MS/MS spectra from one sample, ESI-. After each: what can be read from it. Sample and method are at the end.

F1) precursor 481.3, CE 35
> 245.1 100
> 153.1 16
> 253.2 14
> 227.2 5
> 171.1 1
A weak lead: LPG 16:1, C22H43O9P, [M-H]-. A better scan would help confirm this. It comes off at 36.2 min.

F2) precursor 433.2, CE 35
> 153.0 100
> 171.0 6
Ion formula probably C21H38O7P-. A better scan would help confirm this. It comes off at 35.9 min.

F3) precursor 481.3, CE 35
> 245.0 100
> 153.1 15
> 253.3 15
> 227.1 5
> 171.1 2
A weak lead: LPG 16:1, C22H43O9P, [M-H]-. A better scan would help confirm this. It comes off at 36.1 min.

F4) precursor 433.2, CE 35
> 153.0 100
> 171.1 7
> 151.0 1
A weak lead: LPA 18:2, C21H39O7P, [M-H]-. A better scan would help confirm this. It comes off at 35.9 min.

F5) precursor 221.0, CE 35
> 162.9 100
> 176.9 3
Tentatively 2,4-Dichlorophenoxyacetic acid, O=C(O)COc1ccc(Cl)cc1Cl (C8H6Cl2O3, [M-H]-). The selected precursor is its M+2 isotope peak. It comes off at 36.6 min.

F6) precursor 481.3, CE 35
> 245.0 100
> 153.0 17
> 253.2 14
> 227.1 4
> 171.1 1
The ion is C22H42O9P-. A better scan would help confirm this. It comes off at 36.2 min.

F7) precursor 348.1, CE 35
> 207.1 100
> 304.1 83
Tentatively Ampicillin, CC1(C)SC2C(NC(=O)C(N)c3ccccc3)C(=O)N2C1C(=O)O or a related isomer (C16H19N3O4S, [M-H]-). A better scan would help confirm this. It comes off at 36.3 min.
Possible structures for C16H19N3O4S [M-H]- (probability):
  Ampicillin, CC1(C)SC2C(NC(=O)C(N)c3ccccc3)C(=O)N2C1C(=O)O (68%)
  Penicillin T, CC1(C)SC2C(NC(=O)Cc3ccc(N)cc3)C(=O)N2C1C(=O)O (3%)
  something else (29%)

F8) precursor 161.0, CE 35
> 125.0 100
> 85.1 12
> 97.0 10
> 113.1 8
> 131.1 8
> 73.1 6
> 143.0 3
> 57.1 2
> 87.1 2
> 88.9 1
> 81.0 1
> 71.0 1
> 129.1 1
Ion formula probably C6H3Cl2O-. A better scan would help confirm this. It comes off at 36.0 min.

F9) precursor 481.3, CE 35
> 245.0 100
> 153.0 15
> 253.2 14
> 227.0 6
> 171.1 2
The ion is C22H42O9P-. A better scan would help confirm this. It comes off at 36.2 min.

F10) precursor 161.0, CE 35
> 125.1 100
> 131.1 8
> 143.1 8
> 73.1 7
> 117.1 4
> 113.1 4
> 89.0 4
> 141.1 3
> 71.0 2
Ion formula probably C6H3Cl2O-. A better scan would help confirm this. It comes off at 36.0 min.

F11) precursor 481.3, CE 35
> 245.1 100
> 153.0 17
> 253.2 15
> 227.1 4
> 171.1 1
A weak lead: LPG 16:1, C22H43O9P, [M-H]-. A better scan would help confirm this. It comes off at 36.2 min.

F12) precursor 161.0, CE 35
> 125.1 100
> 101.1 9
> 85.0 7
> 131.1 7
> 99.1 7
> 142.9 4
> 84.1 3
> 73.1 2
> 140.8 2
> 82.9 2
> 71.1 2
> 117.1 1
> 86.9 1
Ion formula probably C6H3Cl2O-. A better scan would help confirm this. It comes off at 36.0 min.

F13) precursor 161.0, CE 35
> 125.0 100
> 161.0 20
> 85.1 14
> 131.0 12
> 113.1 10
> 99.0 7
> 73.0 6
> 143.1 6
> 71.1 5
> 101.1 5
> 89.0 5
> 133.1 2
Ion formula probably C6H3Cl2O-. Possibly formed in the source. It comes off at 36.6 min.

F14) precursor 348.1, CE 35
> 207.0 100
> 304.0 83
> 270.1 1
Tentatively Ampicillin, CC1(C)SC2C(NC(=O)C(N)c3ccccc3)C(=O)N2C1C(=O)O or a related isomer (C16H19N3O4S, [M-H]-). A better scan would help confirm this. It comes off at 35.9 min.
Possible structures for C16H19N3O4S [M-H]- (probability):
  Ampicillin, CC1(C)SC2C(NC(=O)C(N)c3ccccc3)C(=O)N2C1C(=O)O (56%)
  CC1(C)SC2CN(NC(=O)Cc3ccccc3)C(=O)N2C1C(=O)O (6%)
  Penicillin T, CC1(C)SC2C(NC(=O)Cc3ccc(N)cc3)C(=O)N2C1C(=O)O (6%)
  cephradine, CC1=C(C(=O)O)N2C(=O)C(NC(=O)C(N)C3=CCC=CC3)C2SC1 (4%)
  something else (28%)

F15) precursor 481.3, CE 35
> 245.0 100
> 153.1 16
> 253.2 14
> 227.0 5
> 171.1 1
The ion is C22H42O9P-. A better scan would help confirm this. It comes off at 36.3 min.

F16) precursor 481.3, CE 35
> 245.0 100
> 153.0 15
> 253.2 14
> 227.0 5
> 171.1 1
The ion is C22H42O9P-. A better scan would help confirm this. It comes off at 36.3 min.

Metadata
Listed for the study as a whole: Jatropha curcas, blank sample
MS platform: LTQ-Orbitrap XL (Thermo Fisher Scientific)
Run details: isolate: KDRI2022_SE15_JC0001; dev stage: stage 1 (female flower-buds); tissue: fruit
Dataset: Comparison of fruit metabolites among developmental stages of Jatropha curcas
